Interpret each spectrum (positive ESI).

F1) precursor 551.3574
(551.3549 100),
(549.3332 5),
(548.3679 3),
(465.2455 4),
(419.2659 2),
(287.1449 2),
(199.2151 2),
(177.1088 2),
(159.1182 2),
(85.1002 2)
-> Fragments with one fitting formula: 85.1002 C6H13+. Retention 375 s.

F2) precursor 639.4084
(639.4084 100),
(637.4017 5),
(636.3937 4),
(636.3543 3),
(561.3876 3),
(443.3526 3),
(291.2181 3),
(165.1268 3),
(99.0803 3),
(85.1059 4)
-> Best ion formula, uncertain: C33H60NaO10+. A better scan would help confirm this. Retention 375 s.

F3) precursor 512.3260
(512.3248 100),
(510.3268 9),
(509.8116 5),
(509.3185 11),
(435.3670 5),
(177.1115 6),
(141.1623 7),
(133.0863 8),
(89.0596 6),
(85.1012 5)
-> Fragments with one fitting formula: 133.0863 C6H13O3+, 89.0596 C4H9O2+, 85.1012 C6H13+. Often a marker: 133.0863 (polyethylene glycol unit), 89.0596 (polyethylene glycol unit); isomers are possible. Retention 376 s.

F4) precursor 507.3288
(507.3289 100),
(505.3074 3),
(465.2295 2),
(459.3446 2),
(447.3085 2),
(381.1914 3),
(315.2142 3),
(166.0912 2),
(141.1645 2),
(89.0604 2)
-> Best ion formula, uncertain: C29H47O7+. A better scan would help confirm this. Retention 376 s.

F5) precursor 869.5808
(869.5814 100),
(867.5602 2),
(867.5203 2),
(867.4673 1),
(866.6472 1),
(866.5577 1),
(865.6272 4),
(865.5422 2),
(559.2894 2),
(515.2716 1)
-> Best ion formula, uncertain: C42H86NaO16+. Another ion of the same compound would help confirm this. Retention 377 s.

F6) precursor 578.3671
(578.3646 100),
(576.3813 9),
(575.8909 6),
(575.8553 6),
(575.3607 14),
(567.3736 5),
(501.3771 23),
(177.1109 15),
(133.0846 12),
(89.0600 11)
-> Fragments with one fitting formula: 89.0600 C4H9O2+. Often a marker: 89.0600 (polyethylene glycol unit); isomers are possible. Retention 377 s.

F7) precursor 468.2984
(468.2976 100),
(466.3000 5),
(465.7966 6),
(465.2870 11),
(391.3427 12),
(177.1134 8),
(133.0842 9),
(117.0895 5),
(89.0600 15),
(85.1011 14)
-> Fragments with one fitting formula: 89.0600 C4H9O2+, 85.1011 C6H13+. Often a marker: 89.0600 (polyethylene glycol unit); isomers are possible. Retention 377 s.

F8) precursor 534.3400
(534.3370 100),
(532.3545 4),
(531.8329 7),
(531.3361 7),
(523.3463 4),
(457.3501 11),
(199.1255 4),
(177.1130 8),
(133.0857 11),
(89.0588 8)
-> Fragments with one fitting formula: 133.0857 C6H13O3+, 89.0588 C4H9O2+. Often a marker: 133.0857 (polyethylene glycol unit), 89.0588 (polyethylene glycol unit); isomers are possible. Retention 378 s.

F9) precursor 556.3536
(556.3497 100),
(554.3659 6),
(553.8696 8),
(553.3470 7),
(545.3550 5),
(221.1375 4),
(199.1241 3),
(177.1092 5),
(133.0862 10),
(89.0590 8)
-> Fragments with one fitting formula: 133.0862 C6H13O3+, 89.0590 C4H9O2+. Often a marker: 133.0862 (polyethylene glycol unit), 89.0590 (polyethylene glycol unit); isomers are possible. Retention 378 s.

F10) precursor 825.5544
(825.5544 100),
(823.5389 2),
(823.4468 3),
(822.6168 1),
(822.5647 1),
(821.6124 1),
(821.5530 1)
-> Best ion formula, uncertain: C40H82NaO15+. Another ion of the same compound would help confirm this. Retention 379 s.

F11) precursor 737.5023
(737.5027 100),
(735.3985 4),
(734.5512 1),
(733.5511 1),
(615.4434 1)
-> The ion is C36H74NaO13+. Another ion of the same compound would help confirm this. Retention 380 s.

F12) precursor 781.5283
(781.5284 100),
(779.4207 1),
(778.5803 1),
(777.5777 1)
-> Best ion formula, uncertain: C38H78NaO14+. Another ion of the same compound would help confirm this. Retention 381 s.

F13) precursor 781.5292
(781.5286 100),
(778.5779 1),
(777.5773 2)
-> Best ion formula, uncertain: C38H78NaO14+. Another ion of the same compound would help confirm this. Retention 381 s.

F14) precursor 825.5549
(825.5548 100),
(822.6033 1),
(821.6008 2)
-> Best ion formula, uncertain: C40H82NaO15+. Another ion of the same compound would help confirm this. Retention 381 s.

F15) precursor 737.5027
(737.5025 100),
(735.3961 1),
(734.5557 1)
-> Best ion formula, uncertain: C36H74NaO13+. A better scan would help confirm this. Retention 381 s.
